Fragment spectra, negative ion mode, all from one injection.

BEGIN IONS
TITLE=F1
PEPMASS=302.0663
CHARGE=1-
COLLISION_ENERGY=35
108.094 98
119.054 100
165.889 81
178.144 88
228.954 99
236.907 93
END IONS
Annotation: Tentative composition C10H13ClN5O4-. This ion alone may not settle the call. Some main peaks are unassigned, so the spectrum may be mixed. It comes off at 232 s.

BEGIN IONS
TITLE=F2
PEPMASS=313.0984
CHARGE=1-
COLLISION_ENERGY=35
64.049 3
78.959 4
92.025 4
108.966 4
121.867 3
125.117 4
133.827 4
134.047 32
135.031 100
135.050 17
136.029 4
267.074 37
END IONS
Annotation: Likely formula C11H15N5O6 ([M-H]-, ion C11H14N5O6-). What was isolated is the M+1 isotope of that ion. Confidence 0.89. It comes off at 232 s.

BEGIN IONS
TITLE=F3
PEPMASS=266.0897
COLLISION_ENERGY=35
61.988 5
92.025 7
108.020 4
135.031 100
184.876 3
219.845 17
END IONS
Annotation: Likely formula C10H13N5O4 ([M-H]-, ion C10H12N5O4-). Confidence 0.82. The spectrum may be mixed. It comes off at 233 s.

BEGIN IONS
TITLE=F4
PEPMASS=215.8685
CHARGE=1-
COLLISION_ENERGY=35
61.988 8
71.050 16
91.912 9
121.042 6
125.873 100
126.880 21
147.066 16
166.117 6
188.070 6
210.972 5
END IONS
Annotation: Likely inorganic or metal-containing ion. Confidence 0.80. It comes off at 233 s.

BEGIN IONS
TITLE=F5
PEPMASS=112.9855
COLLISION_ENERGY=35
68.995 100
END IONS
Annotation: Losses from the precursor: CO2 to 68.995. Likely Trifluoroacetic acid, O=C(O)C(F)(F)F (C2HF3O2, [M-H]-). This scan alone may not settle the call. Confidence 0.76. It comes off at 233 s.
Possible structures for C2HF3O2 [M-H]- (probability): Trifluoroacetic acid, O=C(O)C(F)(F)F 0.76; something else 0.24

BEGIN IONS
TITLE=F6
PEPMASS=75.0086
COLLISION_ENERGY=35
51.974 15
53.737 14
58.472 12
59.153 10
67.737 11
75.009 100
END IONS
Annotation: Ion formula C2H3O3-; adduct and structure open. This scan alone may not settle the call. It comes off at 236 s.

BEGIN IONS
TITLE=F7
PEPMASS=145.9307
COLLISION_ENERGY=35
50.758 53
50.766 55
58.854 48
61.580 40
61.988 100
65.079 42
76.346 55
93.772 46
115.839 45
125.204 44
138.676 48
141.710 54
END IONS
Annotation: Likely inorganic or metal-containing ion. This scan alone may not settle the call. Confidence 0.78. It comes off at 236 s.

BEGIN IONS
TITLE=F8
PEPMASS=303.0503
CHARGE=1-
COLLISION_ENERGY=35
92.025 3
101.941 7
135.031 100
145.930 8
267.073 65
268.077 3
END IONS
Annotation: Losses from the precursor: HCl to 267.073. Likely Inosine, O=c1nc[nH]c2c1ncn2C1OC(CO)C(O)C1O (C10H12N4O5, [M+Cl]-). Confidence 0.78. It comes off at 236 s.
Possible structures for C10H12N4O5 [M+Cl]- (probability): Inosine, O=c1nc[nH]c2c1ncn2C1OC(CO)C(O)C1O 0.78; something else 0.22

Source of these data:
Organism or sample type: Vibrio cholerae
Acquired on: Thermo Fusion Orbitrap
Study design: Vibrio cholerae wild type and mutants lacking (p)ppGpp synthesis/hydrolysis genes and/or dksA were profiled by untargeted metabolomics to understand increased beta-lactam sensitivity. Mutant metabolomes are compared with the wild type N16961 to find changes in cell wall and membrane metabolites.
Sample: material: bacterial cells; method: rp neg; strain: N16961 background; genotype: wild type; sample source: Bacterial origin
Study: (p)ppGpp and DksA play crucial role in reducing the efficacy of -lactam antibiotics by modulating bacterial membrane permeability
